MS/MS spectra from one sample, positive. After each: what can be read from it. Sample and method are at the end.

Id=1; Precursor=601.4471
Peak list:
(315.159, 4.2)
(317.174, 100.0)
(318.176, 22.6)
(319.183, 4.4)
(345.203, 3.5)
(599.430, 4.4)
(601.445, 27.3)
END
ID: Ion C35H62NaO6+, likely [M+Na]+ of C35H62O6; structure open. Another ion of the same compound would help confirm this. Elutes at 9.0 min.

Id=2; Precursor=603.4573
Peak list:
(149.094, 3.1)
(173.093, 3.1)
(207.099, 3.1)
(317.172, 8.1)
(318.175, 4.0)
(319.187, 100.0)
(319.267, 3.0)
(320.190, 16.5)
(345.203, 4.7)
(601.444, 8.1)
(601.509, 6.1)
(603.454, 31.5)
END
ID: Tentative composition C35H64NaO6+. Elutes at 9.1 min.
Candidates for C35H64O6 [M+Na]+, with the chance of each: Longifolicin, CCCCCCCCCCCCCCC(O)C1CCC(C(O)CCC(O)CCCCCCCC2=CC(C)OC2=O)O1 (0.04); Murisolin, CCCCCCCCCCCCC(O)C1CCC(C(O)CCCCCCCCCCC(O)CC2=CC(C)OC2=O)O1 (0.04); Corossoline, CCCCCCCCCCCCC(O)C1CCC(C(O)CCCCC(O)CCCCCCCC2=CC(C)OC2=O)O1 (0.03); something else (0.89)

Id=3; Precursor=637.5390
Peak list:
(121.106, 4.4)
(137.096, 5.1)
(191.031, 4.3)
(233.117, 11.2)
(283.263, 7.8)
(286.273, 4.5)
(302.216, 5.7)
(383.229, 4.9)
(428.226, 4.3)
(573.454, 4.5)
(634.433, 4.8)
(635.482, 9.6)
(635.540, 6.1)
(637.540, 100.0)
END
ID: Tentative composition C39H73O6+. Elutes at 9.5 min.

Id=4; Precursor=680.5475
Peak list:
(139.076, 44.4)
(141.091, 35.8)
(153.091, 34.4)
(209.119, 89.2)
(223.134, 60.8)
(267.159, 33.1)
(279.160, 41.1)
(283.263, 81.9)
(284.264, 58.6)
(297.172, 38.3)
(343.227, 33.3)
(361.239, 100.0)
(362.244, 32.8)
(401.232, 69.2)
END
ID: No confident formula. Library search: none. Elutes at 9.3 min.

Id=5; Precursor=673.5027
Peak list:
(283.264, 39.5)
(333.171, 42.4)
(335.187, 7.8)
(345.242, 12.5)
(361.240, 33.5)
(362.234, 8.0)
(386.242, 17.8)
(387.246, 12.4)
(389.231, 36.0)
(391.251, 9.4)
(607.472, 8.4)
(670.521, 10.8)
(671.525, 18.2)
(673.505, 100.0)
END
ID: No confident formula. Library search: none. Elutes at 9.6 min.

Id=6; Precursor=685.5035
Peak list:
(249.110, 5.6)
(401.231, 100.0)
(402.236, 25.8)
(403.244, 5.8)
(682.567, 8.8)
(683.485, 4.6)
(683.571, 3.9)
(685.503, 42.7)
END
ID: Tentative composition C40H70NaO7+. Elutes at 9.3 min.

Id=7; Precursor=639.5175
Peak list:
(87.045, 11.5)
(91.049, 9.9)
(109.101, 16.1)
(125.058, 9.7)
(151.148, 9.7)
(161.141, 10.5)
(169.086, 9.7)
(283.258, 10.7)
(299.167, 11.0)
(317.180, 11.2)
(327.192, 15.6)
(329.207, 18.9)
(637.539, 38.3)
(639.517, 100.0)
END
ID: Low-mass fragments fit 151.148 C11H19+, 109.101 C8H13+, 87.045 C4H7O2+. No confident formula. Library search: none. Elutes at 9.8 min.

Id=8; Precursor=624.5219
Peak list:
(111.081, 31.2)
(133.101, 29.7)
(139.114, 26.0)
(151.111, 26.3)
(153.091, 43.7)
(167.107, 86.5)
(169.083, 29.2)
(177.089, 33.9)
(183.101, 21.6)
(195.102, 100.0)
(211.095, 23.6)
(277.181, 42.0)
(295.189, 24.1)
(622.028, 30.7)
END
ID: Fragment formulas: 277.181 C17H25O3+, 195.102 C11H15O3+, 167.107 C10H15O2+, 153.091 C9H13O2+. Tentative composition C37H70NO6+. Elutes at 9.4 min.

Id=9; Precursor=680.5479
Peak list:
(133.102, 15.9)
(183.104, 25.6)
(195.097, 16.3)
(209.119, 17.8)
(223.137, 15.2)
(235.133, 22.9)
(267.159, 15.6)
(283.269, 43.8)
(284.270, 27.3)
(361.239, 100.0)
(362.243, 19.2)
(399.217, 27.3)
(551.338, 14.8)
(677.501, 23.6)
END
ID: Low-mass fragments fit 133.102 C10H13+. No confident formula. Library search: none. Elutes at 9.3 min.

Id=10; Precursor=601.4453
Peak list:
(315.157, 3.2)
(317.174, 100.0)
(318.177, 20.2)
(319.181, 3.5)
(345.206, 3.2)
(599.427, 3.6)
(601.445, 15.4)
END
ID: Ion C35H62NaO6+, likely [M+Na]+ of C35H62O6; structure open. Another ion of the same compound would help confirm this. Elutes at 9.0 min.

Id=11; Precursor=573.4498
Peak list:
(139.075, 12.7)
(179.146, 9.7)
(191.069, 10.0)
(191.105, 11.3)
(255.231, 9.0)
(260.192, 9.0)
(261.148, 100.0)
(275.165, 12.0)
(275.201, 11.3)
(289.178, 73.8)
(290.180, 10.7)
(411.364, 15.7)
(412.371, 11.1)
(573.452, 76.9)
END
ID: No confident formula. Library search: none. Elutes at 9.2 min.

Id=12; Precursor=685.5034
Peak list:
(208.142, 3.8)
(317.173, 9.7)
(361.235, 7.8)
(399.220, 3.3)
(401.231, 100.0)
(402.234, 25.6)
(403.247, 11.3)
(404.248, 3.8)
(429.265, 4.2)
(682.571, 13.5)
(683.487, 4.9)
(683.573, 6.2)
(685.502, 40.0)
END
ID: Tentative composition C40H70NaO7+. Elutes at 9.5 min.

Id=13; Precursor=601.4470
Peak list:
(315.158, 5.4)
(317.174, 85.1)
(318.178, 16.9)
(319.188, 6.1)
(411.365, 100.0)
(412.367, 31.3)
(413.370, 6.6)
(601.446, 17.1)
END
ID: Tentative composition C35H62NaO6+. Another ion of the same compound would help confirm this. Elutes at 9.1 min.

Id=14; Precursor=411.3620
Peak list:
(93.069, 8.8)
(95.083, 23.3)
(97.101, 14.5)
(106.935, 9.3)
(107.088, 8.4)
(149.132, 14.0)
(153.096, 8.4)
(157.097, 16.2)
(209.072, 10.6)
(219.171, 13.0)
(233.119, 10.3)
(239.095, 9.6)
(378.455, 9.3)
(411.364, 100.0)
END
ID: Main product ions: 149.132 C11H17+, 97.101 C7H13+, 93.069 C7H9+. Tentative composition C29H47O+. Elutes at 8.9 min.

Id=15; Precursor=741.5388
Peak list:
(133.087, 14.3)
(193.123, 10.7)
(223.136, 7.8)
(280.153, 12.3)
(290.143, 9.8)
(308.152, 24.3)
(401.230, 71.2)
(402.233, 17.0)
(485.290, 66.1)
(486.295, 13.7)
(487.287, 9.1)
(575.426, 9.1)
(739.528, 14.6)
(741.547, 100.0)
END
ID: Low-mass fragments fit 133.087 C6H13O3+. Possible markers: 133.087 (polyethylene glycol unit). No confident formula. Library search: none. Elutes at 9.3 min.

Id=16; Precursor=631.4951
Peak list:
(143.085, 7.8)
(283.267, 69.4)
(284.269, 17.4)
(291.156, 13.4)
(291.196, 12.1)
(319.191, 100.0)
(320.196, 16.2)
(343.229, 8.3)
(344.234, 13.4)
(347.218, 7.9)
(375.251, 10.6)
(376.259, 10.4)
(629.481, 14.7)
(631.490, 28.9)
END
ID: Low-mass fragments fit 143.085 C11H11+. No confident formula. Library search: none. Elutes at 9.6 min.

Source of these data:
Source: Homo sapiens
MS platform: maXis
Study design: Skin swab metabolomics from transplant recipients on immunosuppressant therapy. Swabs were taken from face, hand and axilla at two visits (clinic ). The design supports comparing body sites within the same subjects.
Sample metadata: method: reverse phase C18, ESI positive, maXis Impact HD; material: hand skin swab; treatment: immunosuppressant therapy after organ transplant; clinical group: transplant recipients, chronic illness; time: lab visit; side: Right; extract: methanol 100%
Study: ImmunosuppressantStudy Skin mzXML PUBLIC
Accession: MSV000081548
